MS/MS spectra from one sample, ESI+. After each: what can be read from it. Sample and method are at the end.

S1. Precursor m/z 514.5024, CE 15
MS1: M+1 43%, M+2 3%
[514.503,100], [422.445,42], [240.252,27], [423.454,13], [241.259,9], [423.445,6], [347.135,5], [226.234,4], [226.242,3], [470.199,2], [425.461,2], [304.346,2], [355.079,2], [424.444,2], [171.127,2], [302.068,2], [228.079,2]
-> Unassigned. Retention 0.1 min.

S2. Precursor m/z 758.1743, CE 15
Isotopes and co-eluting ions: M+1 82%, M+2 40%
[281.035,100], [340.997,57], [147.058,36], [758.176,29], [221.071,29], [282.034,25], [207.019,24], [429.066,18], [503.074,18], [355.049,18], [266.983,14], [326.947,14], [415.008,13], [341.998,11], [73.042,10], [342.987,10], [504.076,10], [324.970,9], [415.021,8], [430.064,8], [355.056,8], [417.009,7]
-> No confident match or formula. Retention 0.1 min.

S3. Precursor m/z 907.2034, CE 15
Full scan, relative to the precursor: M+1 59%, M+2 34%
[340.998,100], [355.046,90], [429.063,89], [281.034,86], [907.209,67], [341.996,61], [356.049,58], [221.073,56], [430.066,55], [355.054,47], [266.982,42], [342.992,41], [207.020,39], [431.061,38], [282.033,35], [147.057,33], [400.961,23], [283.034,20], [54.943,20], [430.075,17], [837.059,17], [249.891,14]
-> Unknown. Retention 0.2 min.

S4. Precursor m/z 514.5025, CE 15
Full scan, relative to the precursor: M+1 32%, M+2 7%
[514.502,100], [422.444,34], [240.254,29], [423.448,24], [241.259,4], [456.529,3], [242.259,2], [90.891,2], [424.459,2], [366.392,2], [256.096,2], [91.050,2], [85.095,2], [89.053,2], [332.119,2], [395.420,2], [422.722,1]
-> Unknown. Retention 0.2 min.

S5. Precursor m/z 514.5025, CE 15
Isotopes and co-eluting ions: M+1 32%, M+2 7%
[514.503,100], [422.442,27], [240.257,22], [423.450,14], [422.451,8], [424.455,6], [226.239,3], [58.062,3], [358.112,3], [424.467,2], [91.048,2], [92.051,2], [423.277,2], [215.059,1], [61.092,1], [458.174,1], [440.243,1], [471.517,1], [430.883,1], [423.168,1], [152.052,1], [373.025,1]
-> No annotation. Retention 0.2 min.

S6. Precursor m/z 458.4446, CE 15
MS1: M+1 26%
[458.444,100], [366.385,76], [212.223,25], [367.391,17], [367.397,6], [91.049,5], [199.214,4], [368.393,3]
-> Tentative formulas, best first: C30H56N3+, score 0.22. Retention 0.3 min.

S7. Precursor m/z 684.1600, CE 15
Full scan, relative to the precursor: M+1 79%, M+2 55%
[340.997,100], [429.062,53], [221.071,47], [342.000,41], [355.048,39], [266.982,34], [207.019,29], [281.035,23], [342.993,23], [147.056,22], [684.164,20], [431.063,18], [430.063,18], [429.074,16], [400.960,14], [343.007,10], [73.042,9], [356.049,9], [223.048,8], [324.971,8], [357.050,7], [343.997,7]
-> Tentative formulas, best first: C36H31NO11P+, score 0.29. Retention 0.3 min.

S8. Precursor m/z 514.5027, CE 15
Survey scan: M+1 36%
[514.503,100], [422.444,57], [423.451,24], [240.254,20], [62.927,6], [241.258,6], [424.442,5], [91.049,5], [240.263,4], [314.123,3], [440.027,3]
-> Unknown. Retention 0.4 min.

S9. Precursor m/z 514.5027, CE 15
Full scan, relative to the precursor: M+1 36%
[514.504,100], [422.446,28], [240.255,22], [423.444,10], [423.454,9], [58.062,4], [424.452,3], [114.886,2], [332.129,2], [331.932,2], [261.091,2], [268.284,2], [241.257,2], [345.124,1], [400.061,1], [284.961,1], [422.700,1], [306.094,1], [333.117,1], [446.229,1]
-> Not annotated. Retention 0.4 min.

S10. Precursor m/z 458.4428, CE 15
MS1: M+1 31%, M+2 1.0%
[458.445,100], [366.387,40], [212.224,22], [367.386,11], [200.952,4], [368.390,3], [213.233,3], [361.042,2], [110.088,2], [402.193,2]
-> Tentative formulas, best first: C30H56N3+, score 0.12. Retention 0.4 min.

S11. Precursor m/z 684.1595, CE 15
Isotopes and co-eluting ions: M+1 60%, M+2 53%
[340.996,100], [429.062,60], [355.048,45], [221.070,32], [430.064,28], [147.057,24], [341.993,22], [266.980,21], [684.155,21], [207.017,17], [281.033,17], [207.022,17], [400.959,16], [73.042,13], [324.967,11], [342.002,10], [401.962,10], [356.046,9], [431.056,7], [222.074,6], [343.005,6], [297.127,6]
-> Tentative formulas, best first: C36H31NO11P+, score 0.22. Retention 0.4 min.

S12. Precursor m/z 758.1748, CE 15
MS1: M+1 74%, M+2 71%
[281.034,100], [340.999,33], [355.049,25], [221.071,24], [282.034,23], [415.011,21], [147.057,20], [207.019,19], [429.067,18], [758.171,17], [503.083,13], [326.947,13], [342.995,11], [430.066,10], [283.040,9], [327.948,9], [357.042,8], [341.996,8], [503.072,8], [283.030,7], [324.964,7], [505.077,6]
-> Unassigned. Retention 0.5 min.

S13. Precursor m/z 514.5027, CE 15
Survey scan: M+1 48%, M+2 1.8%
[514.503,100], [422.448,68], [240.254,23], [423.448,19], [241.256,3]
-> Not annotated. Retention 0.6 min.

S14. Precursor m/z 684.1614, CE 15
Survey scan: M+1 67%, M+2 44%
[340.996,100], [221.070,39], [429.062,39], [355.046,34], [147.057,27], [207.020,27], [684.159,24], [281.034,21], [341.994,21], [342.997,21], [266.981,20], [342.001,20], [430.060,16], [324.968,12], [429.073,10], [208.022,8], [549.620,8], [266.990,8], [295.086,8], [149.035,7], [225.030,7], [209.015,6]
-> Tentative formulas, best first: C36H31NO11P+, score 0.29. Retention 0.6 min.

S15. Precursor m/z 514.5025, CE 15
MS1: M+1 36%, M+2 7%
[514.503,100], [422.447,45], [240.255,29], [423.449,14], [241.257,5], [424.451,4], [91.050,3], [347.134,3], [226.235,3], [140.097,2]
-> No confident match or formula. Retention 0.7 min.

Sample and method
MS platform: Waters SYNAPT G2-S
